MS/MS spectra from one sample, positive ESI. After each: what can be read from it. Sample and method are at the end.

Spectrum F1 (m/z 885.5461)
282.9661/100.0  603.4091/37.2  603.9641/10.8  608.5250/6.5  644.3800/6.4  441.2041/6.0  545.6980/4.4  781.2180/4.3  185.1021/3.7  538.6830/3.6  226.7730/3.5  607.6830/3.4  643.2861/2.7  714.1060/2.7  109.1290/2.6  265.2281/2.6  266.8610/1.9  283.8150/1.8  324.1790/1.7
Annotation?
Best ion formula, uncertain: C45H83NaO13P+. Another ion of the same compound would help confirm this. Observed at 10.6 min.

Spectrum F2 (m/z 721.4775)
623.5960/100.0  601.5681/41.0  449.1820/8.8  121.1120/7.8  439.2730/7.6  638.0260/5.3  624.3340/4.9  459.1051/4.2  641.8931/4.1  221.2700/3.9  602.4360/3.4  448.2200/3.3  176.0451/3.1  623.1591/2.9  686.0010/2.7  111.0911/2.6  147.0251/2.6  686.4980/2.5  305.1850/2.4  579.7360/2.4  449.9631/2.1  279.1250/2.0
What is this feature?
Best ion formula, uncertain: C39H71NaO8P+. Another ion of the same compound would help confirm this. Observed at 10.6 min.

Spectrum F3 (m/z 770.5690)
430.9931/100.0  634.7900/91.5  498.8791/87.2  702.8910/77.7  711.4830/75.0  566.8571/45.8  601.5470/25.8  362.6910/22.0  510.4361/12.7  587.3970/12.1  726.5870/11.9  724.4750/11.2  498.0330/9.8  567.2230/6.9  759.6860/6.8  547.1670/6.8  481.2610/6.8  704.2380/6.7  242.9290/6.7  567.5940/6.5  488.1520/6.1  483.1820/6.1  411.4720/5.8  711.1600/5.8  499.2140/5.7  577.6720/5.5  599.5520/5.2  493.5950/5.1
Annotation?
Best ion formula, uncertain: C43H81NO8P+. Much of the strong signal is not assigned to this ion. Observed at 10.6 min.

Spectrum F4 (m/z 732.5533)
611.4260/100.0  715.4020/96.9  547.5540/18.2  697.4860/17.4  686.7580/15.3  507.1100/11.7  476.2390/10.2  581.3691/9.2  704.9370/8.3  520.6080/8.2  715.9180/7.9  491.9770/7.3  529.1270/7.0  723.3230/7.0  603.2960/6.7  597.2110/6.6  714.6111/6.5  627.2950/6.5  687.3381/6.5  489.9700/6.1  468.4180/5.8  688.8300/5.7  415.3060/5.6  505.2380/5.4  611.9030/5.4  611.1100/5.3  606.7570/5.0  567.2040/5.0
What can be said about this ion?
Best ion formula, uncertain: C40H79NO8P+. Much of the strong signal is not assigned to this ion. Observed at 10.6 min.

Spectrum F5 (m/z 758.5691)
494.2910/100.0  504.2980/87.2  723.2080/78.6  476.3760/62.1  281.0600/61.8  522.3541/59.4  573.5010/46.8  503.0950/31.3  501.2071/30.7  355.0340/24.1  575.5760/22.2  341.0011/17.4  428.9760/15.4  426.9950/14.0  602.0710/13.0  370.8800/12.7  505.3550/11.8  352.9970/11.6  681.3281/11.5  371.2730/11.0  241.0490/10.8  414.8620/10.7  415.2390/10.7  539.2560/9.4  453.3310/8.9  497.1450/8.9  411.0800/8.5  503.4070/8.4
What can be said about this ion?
Best ion formula, uncertain: C42H81NO8P+. This scan alone may not settle the call. Observed at 10.6 min.

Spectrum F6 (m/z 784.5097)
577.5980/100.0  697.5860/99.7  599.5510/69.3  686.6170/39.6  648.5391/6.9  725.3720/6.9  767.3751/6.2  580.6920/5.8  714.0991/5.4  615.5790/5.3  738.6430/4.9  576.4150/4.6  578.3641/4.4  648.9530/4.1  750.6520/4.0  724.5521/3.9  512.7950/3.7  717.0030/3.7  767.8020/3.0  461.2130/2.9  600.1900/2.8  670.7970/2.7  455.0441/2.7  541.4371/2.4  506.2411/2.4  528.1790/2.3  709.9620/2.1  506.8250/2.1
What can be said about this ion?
Best ion formula, uncertain: C40H76NNaO10P+. Another ion of the same compound would help confirm this. Much of the strong signal is not assigned to this ion. Observed at 10.7 min.

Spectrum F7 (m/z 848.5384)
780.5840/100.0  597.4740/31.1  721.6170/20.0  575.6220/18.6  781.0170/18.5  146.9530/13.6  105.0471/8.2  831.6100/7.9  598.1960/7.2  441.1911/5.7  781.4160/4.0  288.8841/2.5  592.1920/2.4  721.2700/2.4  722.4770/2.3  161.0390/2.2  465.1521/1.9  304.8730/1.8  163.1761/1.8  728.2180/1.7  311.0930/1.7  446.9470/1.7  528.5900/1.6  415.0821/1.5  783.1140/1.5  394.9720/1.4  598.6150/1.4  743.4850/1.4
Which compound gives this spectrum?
Best ion formula, uncertain: C45H80NNaO10P+. Another ion of the same compound would help confirm this. Much of the strong signal is not assigned to this ion. Observed at 10.8 min.

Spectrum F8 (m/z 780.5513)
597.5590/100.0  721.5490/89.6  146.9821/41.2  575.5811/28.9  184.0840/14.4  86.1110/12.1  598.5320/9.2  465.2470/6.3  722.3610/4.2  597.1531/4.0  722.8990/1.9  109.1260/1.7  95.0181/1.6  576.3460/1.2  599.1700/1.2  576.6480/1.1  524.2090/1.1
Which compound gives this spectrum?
Best ion formula, uncertain: C42H80NNaO8P+. Likely class: Glycerophospholipids. (p = 0.70). Observed at 10.9 min.

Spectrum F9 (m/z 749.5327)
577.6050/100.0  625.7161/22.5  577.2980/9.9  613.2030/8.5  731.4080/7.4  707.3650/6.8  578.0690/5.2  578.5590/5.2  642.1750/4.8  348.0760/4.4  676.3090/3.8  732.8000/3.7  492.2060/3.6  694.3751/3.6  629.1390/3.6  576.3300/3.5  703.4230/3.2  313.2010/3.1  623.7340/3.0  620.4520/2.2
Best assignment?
Best ion formula, uncertain: C40H78O10P+. Another ion of the same compound would help confirm this. Much of the strong signal is not assigned to this ion. Observed at 10.9 min.

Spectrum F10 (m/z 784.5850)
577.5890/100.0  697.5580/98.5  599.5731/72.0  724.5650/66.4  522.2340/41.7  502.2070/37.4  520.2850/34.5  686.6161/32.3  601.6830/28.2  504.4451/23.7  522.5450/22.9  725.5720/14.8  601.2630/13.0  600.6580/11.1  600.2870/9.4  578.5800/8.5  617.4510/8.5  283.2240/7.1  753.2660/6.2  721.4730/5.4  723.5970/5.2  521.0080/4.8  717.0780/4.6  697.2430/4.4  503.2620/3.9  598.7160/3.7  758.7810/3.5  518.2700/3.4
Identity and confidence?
Best ion formula, uncertain: C44H83NO8P+. Observed at 10.9 min.

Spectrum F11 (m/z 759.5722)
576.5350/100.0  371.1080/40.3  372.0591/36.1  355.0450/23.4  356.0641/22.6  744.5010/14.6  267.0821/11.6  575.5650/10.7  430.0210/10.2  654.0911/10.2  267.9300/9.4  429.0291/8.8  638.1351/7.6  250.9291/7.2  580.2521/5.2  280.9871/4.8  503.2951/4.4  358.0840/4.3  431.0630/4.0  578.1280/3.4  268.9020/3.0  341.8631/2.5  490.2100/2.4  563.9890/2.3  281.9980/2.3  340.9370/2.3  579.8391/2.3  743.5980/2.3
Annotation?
Best ion formula, uncertain: C42H81NO8P+. The selected precursor is its M+1 isotope peak. Observed at 11.0 min.

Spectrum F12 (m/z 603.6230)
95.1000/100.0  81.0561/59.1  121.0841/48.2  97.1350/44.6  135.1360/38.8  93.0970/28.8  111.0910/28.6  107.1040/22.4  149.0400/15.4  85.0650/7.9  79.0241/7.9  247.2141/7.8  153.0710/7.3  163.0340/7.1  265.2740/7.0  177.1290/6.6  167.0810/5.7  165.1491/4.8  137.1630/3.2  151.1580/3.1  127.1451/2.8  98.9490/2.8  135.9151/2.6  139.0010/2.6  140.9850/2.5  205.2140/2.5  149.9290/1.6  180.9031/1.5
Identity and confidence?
Small ions: 167.0810 C8H11N2O2+, 111.0910 C6H11N2+, 85.0650 C5H9O+. Observed at 11.0 min.

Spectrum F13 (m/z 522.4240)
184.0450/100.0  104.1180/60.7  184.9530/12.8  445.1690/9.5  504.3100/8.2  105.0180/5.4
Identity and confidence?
Small ions: 105.0180 C3H5O4+, 104.1180 C4H14N3+. Observed at 11.0 min.

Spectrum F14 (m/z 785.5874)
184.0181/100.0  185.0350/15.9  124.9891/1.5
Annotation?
Best ion formula, uncertain: C44H83NO8P+. The selected precursor is its M+1 isotope peak. Observed at 11.0 min.

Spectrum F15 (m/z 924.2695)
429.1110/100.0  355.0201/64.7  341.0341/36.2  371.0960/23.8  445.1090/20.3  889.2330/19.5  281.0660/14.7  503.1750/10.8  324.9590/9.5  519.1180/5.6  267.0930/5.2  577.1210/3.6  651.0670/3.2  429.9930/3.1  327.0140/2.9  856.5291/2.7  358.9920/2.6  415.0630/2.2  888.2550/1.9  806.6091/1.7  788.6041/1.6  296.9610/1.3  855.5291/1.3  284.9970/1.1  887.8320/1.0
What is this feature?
Likely siloxane background ion. This scan alone may not settle the call. (p = 0.93). Observed at 11.1 min.

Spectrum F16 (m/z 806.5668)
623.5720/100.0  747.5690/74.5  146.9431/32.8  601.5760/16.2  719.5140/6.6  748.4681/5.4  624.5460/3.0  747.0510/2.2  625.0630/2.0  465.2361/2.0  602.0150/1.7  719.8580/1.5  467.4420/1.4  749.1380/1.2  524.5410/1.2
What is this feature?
Best ion formula, uncertain: C44H82NNaO8P+. Likely class: Glycerophospholipids. This scan alone may not settle the call. (p = 0.73). Observed at 11.1 min.

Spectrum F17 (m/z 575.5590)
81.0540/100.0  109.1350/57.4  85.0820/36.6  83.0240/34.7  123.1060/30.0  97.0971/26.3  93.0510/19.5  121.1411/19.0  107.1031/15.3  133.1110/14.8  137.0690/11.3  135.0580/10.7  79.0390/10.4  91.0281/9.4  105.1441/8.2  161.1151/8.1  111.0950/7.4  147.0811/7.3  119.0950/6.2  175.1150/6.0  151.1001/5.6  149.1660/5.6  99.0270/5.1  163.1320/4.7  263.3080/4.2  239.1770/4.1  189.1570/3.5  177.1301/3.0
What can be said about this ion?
Small ions: 83.0240 C3H3N2O+, 79.0390 C2H7O3+. Observed at 11.1 min.

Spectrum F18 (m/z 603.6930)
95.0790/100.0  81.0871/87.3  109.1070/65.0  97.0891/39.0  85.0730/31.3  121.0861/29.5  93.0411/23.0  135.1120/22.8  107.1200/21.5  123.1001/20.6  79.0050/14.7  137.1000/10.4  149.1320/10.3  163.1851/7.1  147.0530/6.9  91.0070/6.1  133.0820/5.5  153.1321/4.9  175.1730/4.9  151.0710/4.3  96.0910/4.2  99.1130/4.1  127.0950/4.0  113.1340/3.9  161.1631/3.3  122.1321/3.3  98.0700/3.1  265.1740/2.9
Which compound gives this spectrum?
Small ions: 149.1320 C11H17+, 121.0861 C5H13O3+. Observed at 11.1 min.

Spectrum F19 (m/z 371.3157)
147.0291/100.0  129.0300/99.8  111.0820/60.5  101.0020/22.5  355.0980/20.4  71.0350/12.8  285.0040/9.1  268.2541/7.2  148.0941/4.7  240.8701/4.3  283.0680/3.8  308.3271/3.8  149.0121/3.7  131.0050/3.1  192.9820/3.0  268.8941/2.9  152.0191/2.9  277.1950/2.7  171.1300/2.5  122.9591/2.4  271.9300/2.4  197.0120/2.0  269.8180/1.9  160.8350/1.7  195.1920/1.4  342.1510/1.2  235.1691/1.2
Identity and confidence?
Ion formula C22H43O4+; adduct and structure open. This scan alone may not settle the call. Much of the strong signal is not assigned to this ion. Observed at 11.2 min.

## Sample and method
Source: Komagataella phaffii
Mass spectrometer: Orbitrap ID-X
Method: reverse phase, positive mode, MSn (MS3) on Orbitrap ID-X
Material: yeast cells
Title: Komagataella phaffii lipids RP IDX
Keywords: yeast, RP, lipids
